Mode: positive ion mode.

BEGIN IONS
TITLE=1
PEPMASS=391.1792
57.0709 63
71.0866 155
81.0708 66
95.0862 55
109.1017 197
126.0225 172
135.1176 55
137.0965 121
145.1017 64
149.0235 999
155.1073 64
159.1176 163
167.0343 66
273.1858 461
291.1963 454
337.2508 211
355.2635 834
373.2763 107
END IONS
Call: Fragments with one fitting formula: 159.1176 C12H15+, 145.1017 C11H13+, 135.1176 C10H15+, 109.1017 C8H13+, 95.0862 C7H11+, 81.0708 C6H9+, 71.0866 C5H11+, 57.0709 C4H9+. Retention 17.3 min.

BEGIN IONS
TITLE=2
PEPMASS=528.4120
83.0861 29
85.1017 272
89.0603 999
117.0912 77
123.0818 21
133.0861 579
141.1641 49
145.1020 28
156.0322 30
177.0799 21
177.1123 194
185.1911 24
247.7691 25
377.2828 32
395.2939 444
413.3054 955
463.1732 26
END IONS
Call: C26H58NO9+; most likely C26H54O9 as [M+NH4]+. No structure assigned. Likely class: Organooxygen compounds. Confidence 0.90. Retention 17.3 min.
Structure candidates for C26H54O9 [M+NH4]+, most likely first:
0.47 CCCCCCCCCCOCCOCCOCCOCCOCCOCCOCCOCCO
0.08 CC(C)CCCCCCCOCCOCCOCCOCCOCCOCCOCCOCCO
0.04 CCCCCC(CCC)COCCOCCOCCOCCOCCOCCOCCOCCO
0.41 none of these
Peak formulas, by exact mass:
m/z 177.1123 C8H17O4+
m/z 141.1641 C10H21+
m/z 133.0861 C6H13O3+
m/z 117.0912 C6H13O2+
m/z 89.0603 C4H9O2+
m/z 85.1017 C6H13+

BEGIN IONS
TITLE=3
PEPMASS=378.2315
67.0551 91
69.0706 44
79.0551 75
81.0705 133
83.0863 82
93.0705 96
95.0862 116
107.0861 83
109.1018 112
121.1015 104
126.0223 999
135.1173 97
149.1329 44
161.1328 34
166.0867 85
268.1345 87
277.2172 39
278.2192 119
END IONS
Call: Tentatively the lipid FA 16:1;O amide of taurine (C18H35NO5S, [M+H]+). Confidence 0.62. Retention 17.3 min.
Peak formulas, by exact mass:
m/z 166.0867 C9H12NO2+
m/z 149.1329 C11H17+
m/z 135.1173 C10H15+
m/z 126.0223 C2H8NO3S+
m/z 121.1015 C9H13+
m/z 109.1018 C8H13+
m/z 107.0861 C8H11+
m/z 95.0862 C7H11+
m/z 93.0705 C7H9+
m/z 83.0863 C6H11+
m/z 81.0705 C6H9+
m/z 79.0551 C6H7+
m/z 69.0706 C5H9+
m/z 67.0551 C5H7+

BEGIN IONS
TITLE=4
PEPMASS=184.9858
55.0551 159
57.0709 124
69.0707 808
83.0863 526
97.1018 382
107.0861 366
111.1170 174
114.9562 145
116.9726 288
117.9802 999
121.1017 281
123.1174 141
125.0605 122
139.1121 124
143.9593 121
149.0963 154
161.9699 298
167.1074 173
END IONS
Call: No confident match or formula. Retention 17.3 min.

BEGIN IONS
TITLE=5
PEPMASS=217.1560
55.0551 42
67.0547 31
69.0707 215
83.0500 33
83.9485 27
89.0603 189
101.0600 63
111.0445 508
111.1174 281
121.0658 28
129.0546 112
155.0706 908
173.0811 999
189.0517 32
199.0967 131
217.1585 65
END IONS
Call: Composition C13H22NaO+; not identified further. Another ion of the same compound would help confirm this. Some main peaks are unassigned, so the spectrum may be mixed. Retention 17.3 min.

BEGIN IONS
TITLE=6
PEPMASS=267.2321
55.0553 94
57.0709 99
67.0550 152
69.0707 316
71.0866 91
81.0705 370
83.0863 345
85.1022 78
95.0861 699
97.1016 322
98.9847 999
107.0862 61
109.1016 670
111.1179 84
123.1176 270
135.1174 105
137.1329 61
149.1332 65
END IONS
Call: C17H31O2+; most likely C17H30O2 as [M+H]+. No structure assigned. Confidence 0.78. Retention 17.3 min.
Peak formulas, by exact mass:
m/z 149.1332 C11H17+ (C6H14O2 lost)
m/z 137.1329 C10H17+ (C7H14O2 lost)
m/z 135.1174 C10H15+ (C7H16O2 lost)
m/z 123.1176 C9H15+ (C8H16O2 lost)
m/z 111.1179 C8H15+ (C9H16O2 lost)
m/z 109.1016 C8H13+ (C9H18O2 lost)
m/z 107.0862 C8H11+ (C9H20O2 lost)
m/z 97.1016 C7H13+ (C10H18O2 lost)
m/z 95.0861 C7H11+ (C10H20O2 lost)
m/z 85.1022 C6H13+ (C11H18O2 lost)
m/z 83.0863 C6H11+ (C11H20O2 lost)
m/z 81.0705 C6H9+ (C11H22O2 lost)
m/z 71.0866 C5H11+ (C12H20O2 lost)
m/z 69.0707 C5H9+ (C12H22O2 lost)
m/z 67.0550 C5H7+
m/z 57.0709 C4H9+
m/z 55.0553 C4H7+

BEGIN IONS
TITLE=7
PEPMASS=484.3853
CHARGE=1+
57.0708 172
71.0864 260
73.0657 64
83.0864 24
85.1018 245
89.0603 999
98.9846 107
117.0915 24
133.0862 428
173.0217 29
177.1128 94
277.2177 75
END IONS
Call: [M+NH4]+ of C24H50O8; a weak lead is CCCCCCCCCCOCCOCCOCCOCCOCCOCCOCCO or something close to it. Likely class: Organooxygen compounds. Confidence 0.65. Retention 17.3 min.
Structure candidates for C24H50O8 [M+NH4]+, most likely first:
0.65 CCCCCCCCCCOCCOCCOCCOCCOCCOCCOCCO
0.35 none of these
Peak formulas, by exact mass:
m/z 177.1128 C8H17O4+
m/z 133.0862 C6H13O3+
m/z 89.0603 C4H9O2+
m/z 85.1018 C6H13+
m/z 73.0657 C4H9O+
m/z 71.0864 C5H11+
m/z 57.0708 C4H9+

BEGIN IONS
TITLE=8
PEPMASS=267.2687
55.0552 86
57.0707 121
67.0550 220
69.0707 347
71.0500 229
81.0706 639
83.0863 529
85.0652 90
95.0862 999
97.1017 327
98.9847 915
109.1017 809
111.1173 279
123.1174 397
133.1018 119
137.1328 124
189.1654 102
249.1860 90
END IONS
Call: Tentatively the lipid FOH 18:2 (C18H34O, [M+H]+). Confidence 0.52. Retention 17.4 min.
Peak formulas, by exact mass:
m/z 137.1328 C10H17+ (C8H18O lost)
m/z 123.1174 C9H15+ (C9H20O lost)
m/z 111.1173 C8H15+ (C10H20O lost)
m/z 109.1017 C8H13+ (C10H22O lost)
m/z 97.1017 C7H13+ (C11H22O lost)
m/z 95.0862 C7H11+ (C11H24O lost)
m/z 85.0652 C5H9O+ (C13H26 lost)
m/z 83.0863 C6H11+ (C12H24O lost)
m/z 81.0706 C6H9+ (C12H26O lost)
m/z 71.0500 C4H7O+ (C14H28 lost)
m/z 69.0707 C5H9+ (C13H26O lost)
m/z 67.0550 C5H7+
m/z 57.0707 C4H9+
m/z 55.0552 C4H7+

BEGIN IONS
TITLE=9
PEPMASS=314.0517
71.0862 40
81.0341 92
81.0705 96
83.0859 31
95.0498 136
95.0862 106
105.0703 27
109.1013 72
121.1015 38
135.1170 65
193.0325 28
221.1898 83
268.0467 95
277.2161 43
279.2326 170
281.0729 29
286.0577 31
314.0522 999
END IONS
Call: Precursor loses CO to 286.0577, CH2O2 to 268.0467. Fragments with one fitting formula: 109.1013 C8H13+, 105.0703 C8H9+, 95.0862 C7H11+, 95.0498 C6H7O+, 83.0859 C6H11+, 81.0705 C6H9+, 81.0341 C5H5O+, 71.0862 C5H11+. Retention 17.4 min.

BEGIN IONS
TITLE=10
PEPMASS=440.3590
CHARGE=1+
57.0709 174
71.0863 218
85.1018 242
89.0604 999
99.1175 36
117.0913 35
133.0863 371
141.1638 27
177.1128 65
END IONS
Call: [M+NH4]+ of C22H46O7; a weak lead is CCCCCCCCCCOCCOCCOCCOCCOCCOCCO or something close to it. Confidence 0.63. Retention 17.4 min.
Structure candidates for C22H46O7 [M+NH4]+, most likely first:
0.63 CCCCCCCCCCOCCOCCOCCOCCOCCOCCO
0.06 CC(C)CCCCCCCOCCOCCOCCOCCOCCOCCO
0.31 none of these
Peak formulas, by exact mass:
m/z 177.1128 C8H17O4+
m/z 133.0863 C6H13O3+
m/z 89.0604 C4H9O2+
m/z 85.1018 C6H13+
m/z 71.0863 C5H11+
m/z 57.0709 C4H9+

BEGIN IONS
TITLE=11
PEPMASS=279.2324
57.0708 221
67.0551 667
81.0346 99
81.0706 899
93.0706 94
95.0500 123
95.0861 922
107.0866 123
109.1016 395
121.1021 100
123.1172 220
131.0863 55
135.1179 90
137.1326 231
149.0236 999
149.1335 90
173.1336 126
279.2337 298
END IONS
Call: Composition C18H31O2+; not identified further. Likely class: Fatty Acyls. Confidence 1.00. Retention 17.4 min.
Peak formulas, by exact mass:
m/z 279.2337 C18H31O2+ (precursor)
m/z 149.1335 C11H17+ (C7H14O2 lost)
m/z 137.1326 C10H17+ (C8H14O2 lost)
m/z 135.1179 C10H15+ (C8H16O2 lost)
m/z 131.0863 C10H11+ (C8H20O2 lost)
m/z 123.1172 C9H15+ (C9H16O2 lost)
m/z 121.1021 C9H13+ (C9H18O2 lost)
m/z 109.1016 C8H13+ (C10H18O2 lost)
m/z 107.0866 C8H11+ (C10H20O2 lost)
m/z 95.0861 C7H11+ (C11H20O2 lost)
m/z 95.0500 C6H7O+ (C12H24O lost)
m/z 93.0706 C7H9+ (C11H22O2 lost)
m/z 81.0706 C6H9+ (C12H22O2 lost)
m/z 81.0346 C5H5O+ (C13H26O lost)
m/z 67.0551 C5H7+
m/z 57.0708 C4H9+

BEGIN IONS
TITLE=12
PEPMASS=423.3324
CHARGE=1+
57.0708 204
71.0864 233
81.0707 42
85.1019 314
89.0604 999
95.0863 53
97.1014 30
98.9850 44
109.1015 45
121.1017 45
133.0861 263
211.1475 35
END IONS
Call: [M+H]+ of C22H46O7; a weak lead is CCCCCCCCCCOCCOCCOCCOCCOCCOCCO or something close to it. Likely class: Organooxygen compounds. Confidence 0.58. Retention 17.4 min.
Structure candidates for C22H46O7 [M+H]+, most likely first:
0.58 CCCCCCCCCCOCCOCCOCCOCCOCCOCCO
0.42 none of these
Peak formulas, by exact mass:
m/z 133.0861 C6H13O3+
m/z 121.1017 C9H13+
m/z 109.1015 C8H13+
m/z 95.0863 C7H11+
m/z 89.0604 C4H9O2+
m/z 85.1019 C6H13+
m/z 81.0707 C6H9+
m/z 71.0864 C5H11+
m/z 57.0708 C4H9+

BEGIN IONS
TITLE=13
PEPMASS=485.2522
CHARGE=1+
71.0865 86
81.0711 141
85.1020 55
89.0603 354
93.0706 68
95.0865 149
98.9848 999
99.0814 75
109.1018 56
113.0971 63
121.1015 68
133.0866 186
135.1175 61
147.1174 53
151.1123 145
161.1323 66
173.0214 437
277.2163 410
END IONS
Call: Fragments with one fitting formula: 161.1323 C12H17+, 147.1174 C11H15+, 135.1175 C10H15+, 133.0866 C6H13O3+, 121.1015 C9H13+, 113.0971 C7H13O+, 109.1018 C8H13+, 99.0814 C6H11O+, 95.0865 C7H11+, 93.0706 C7H9+, 89.0603 C4H9O2+, 85.1020 C6H13+, 81.0711 C6H9+, 71.0865 C5H11+. Often a marker: 133.0866 (polyethylene glycol unit), 89.0603 (polyethylene glycol unit); isomers are possible. Ranked ion formulas (unconfirmed): C21H42O10P+ (100% of fragment height). Retention 17.4 min.

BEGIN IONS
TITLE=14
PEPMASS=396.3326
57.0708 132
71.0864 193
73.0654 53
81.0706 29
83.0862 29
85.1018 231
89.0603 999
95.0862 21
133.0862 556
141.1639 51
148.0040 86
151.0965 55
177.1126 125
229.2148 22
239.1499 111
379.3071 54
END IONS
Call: [M+NH4]+ of C20H42O6; a weak lead is 2-[2-[2-[2-(2-decoxyethoxy)ethoxy]ethoxy]ethoxy]ethanol, CCCCCCCCCCOCCOCCOCCOCCOCCO or something close to it. Likely class: Organooxygen compounds. Confidence 0.52. Retention 17.5 min.
Structure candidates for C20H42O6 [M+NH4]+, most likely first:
0.52 2-[2-[2-[2-(2-decoxyethoxy)ethoxy]ethoxy]ethoxy]ethanol, CCCCCCCCCCOCCOCCOCCOCCOCCO
0.06 CCCCC(C)CCCCOCCOCCOCCOCCOCCO
0.05 CCCCCCC(C)CCOCCOCCOCCOCCOCCO
0.04 CC(C)CCCCCCCOCCOCCOCCOCCOCCO
0.04 CCCCCC(C)CCCOCCOCCOCCOCCOCCO
0.29 none of these
Peak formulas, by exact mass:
m/z 379.3071 C20H43O6+ (NH3 lost)
m/z 239.1499 C10H23O6+ (C10H23N lost)
m/z 177.1126 C8H17O4+
m/z 151.0965 C6H15O4+
m/z 141.1639 C10H21+
m/z 133.0862 C6H13O3+
m/z 89.0603 C4H9O2+
m/z 85.1018 C6H13+
m/z 73.0654 C4H9O+
m/z 71.0864 C5H11+
m/z 57.0708 C4H9+

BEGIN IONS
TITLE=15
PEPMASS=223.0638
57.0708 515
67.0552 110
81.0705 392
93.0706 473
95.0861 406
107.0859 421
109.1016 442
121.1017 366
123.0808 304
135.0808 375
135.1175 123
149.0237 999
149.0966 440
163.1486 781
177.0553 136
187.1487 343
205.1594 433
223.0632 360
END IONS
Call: Fragments with one fitting formula: 107.0859 C8H11+, 95.0861 C7H11+, 93.0706 C7H9+, 81.0705 C6H9+, 67.0552 C5H7+, 57.0708 C4H9+. Retention 17.5 min.

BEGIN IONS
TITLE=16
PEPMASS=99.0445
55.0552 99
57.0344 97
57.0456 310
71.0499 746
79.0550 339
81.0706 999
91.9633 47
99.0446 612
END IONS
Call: Composition C5H7O2+; not identified further. A better scan would help confirm this. Retention 17.5 min.

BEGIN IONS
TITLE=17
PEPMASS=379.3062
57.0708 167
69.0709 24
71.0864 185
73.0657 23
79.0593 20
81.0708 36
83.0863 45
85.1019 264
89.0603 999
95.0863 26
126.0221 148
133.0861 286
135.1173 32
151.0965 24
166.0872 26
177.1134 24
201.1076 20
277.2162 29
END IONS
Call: [M+H]+ of C20H42O6; a weak lead is 2-[2-[2-[2-(2-decoxyethoxy)ethoxy]ethoxy]ethoxy]ethanol, CCCCCCCCCCOCCOCCOCCOCCOCCO or something close to it. Likely class: Organooxygen compounds. Confidence 0.61. Retention 17.5 min.
Structure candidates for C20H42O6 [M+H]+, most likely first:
0.61 2-[2-[2-[2-(2-decoxyethoxy)ethoxy]ethoxy]ethoxy]ethanol, CCCCCCCCCCOCCOCCOCCOCCOCCO
0.03 CCCCCCC(C)CCOCCOCCOCCOCCOCCO
0.36 none of these
Peak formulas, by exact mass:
m/z 133.0861 C6H13O3+
m/z 89.0603 C4H9O2+
m/z 85.1019 C6H13+
m/z 83.0863 C6H11+
m/z 71.0864 C5H11+
m/z 57.0708 C4H9+

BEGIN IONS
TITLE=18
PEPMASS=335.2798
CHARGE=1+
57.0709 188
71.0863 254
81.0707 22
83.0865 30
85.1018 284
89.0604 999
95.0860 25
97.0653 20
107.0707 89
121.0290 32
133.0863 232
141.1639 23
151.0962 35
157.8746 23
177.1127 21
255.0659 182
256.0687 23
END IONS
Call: [M+H]+ of C18H38O5; a weak lead is 2-[2-[2-(2-decoxyethoxy)ethoxy]ethoxy]ethanol, CCCCCCCCCCOCCOCCOCCOCCO or something close to it. Likely class: Organooxygen compounds. Confidence 0.68. Retention 17.5 min.
Structure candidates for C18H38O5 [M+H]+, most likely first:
0.68 2-[2-[2-(2-decoxyethoxy)ethoxy]ethoxy]ethanol, CCCCCCCCCCOCCOCCOCCOCCO
0.32 none of these
Peak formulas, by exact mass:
m/z 107.0707 C4H11O3+
m/z 85.1018 C6H13+
m/z 71.0863 C5H11+
m/z 57.0709 C4H9+

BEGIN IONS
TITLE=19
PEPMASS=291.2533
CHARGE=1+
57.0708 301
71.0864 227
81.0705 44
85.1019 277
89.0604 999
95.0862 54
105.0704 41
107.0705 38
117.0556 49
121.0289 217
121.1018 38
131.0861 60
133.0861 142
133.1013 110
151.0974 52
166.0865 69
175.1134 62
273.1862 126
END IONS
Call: [M+H]+ of C16H34O4; a weak lead is 2-[2-(2-decoxyethoxy)ethoxy]ethanol, CCCCCCCCCCOCCOCCOCCO or something close to it. Likely class: Organooxygen compounds. Confidence 0.51. Retention 17.5 min.
Structure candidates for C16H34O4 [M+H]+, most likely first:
0.43 2-[2-(2-decoxyethoxy)ethoxy]ethanol, CCCCCCCCCCOCCOCCOCCO
0.57 none of these
Peak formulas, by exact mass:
m/z 151.0974 C6H15O4+ (C10H20 lost)
m/z 133.1013 C10H13+ (C6H22O4 lost)
m/z 117.0556 C5H9O3+ (C11H26O lost)
m/z 105.0704 C8H9+ (C8H26O4 lost)
m/z 95.0862 C7H11+ (C9H24O4 lost)
m/z 85.1019 C6H13+
m/z 81.0705 C6H9+
m/z 71.0864 C5H11+
m/z 57.0708 C4H9+

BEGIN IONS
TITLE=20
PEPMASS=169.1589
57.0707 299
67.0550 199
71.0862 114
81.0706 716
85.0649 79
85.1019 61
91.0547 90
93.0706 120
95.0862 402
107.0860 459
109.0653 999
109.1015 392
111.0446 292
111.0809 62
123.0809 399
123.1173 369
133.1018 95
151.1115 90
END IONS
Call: C11H21O+; most likely C11H20O as [M+H]+. No structure assigned. Confidence 0.87. Retention 17.5 min.
Peak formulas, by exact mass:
m/z 123.1173 C9H15+ (C2H6O lost)
m/z 111.0809 C7H11O+ (C4H10 lost)
m/z 109.1015 C8H13+ (C3H8O lost)
m/z 107.0860 C8H11+ (C3H10O lost)
m/z 95.0862 C7H11+ (C4H10O lost)
m/z 85.1019 C6H13+ (C5H8O lost)
m/z 85.0649 C5H9O+ (C6H12 lost)
m/z 81.0706 C6H9+ (C5H12O lost)
m/z 71.0862 C5H11+ (C6H10O lost)
m/z 67.0550 C5H7+ (C6H14O lost)
m/z 57.0707 C4H9+ (C7H12O lost)

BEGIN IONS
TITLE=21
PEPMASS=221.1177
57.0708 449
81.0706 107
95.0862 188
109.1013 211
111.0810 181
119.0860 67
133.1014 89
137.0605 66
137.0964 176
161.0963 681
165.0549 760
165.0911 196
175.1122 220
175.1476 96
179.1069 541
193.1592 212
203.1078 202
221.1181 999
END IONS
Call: Composition C13H17O3+; not identified further. A better scan would help confirm this. Confidence 0.96. Retention 17.6 min.
Peak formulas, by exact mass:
m/z 221.1181 C13H17O3+ (precursor)
m/z 203.1078 C13H15O2+ (H2O lost)
m/z 179.1069 C11H15O2+ (C2H2O lost)
m/z 175.1122 C12H15O+ (CH2O2 lost)
m/z 165.0911 C10H13O2+ (C3H4O lost)
m/z 165.0549 C9H9O3+ (C4H8 lost)
m/z 161.0963 C11H13O+ (C2H4O2 lost)
m/z 137.0964 C9H13O+ (C4H4O2 lost)
m/z 137.0605 C8H9O2+ (C5H8O lost)
m/z 133.1014 C10H13+ (C3H4O3 lost)
m/z 119.0860 C9H11+ (C4H6O3 lost)
m/z 111.0810 C7H11O+ (C6H6O2 lost)
m/z 109.1013 C8H13+ (C5H4O3 lost)
m/z 95.0862 C7H11+ (C6H6O3 lost)
m/z 81.0706 C6H9+ (C7H8O3 lost)
m/z 57.0708 C4H9+ (C9H8O3 lost)

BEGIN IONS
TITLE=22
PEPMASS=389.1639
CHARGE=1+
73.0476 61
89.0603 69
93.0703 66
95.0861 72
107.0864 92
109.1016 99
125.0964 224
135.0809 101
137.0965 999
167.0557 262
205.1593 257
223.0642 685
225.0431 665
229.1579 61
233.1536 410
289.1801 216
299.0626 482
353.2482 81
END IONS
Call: Likely siloxane background ion. A better scan would help confirm this. Confidence 0.93. Retention 17.6 min.

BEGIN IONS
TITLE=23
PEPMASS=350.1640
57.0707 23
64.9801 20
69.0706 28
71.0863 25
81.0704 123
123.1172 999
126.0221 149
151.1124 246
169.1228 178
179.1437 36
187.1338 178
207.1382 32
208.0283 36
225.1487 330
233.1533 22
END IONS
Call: Fragments with one fitting formula: 151.1124 C10H15O+, 123.1172 C9H15+, 81.0704 C6H9+. Ranked ion formulas (unconfirmed): C15H28NO6S+ (94% of fragment height). Retention 17.6 min.

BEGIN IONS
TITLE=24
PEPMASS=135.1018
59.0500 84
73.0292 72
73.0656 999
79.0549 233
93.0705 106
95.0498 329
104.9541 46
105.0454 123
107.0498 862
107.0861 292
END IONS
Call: [M+H]+ of C6H14O3, probably 2-(2-Ethoxyethoxy)ethanol, CCOCCOCCO. Retention 17.6 min.

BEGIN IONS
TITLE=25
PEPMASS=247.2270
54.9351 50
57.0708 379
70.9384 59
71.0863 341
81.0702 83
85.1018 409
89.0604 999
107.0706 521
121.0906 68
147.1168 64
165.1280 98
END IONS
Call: [M+H]+ of C14H30O3; a weak lead is 2-(2-decoxyethoxy)ethanol, CCCCCCCCCCOCCOCCO or something close to it. Confidence 0.69. Retention 17.6 min.
Structure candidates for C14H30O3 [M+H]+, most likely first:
0.69 2-(2-decoxyethoxy)ethanol, CCCCCCCCCCOCCOCCO
0.31 none of these
Peak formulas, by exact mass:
m/z 107.0706 C4H11O3+ (C10H20 lost)
m/z 85.1018 C6H13+ (C8H18O3 lost)
m/z 81.0702 C6H9+ (C8H22O3 lost)
m/z 71.0863 C5H11+ (C9H20O3 lost)
m/z 57.0708 C4H9+ (C10H22O3 lost)

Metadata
Species: Mus musculus
MS platform: Q-Exactive
Study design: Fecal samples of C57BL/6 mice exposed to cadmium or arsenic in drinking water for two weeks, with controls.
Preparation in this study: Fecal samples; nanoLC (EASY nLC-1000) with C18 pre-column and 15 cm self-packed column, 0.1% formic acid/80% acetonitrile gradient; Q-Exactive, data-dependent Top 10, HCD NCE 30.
Sample metadata: method: nanoLC Q-Exactive positive DDA; time: 2 weeks exposure; material: feces; strain: C57BL/6; medium: drinking water
Title: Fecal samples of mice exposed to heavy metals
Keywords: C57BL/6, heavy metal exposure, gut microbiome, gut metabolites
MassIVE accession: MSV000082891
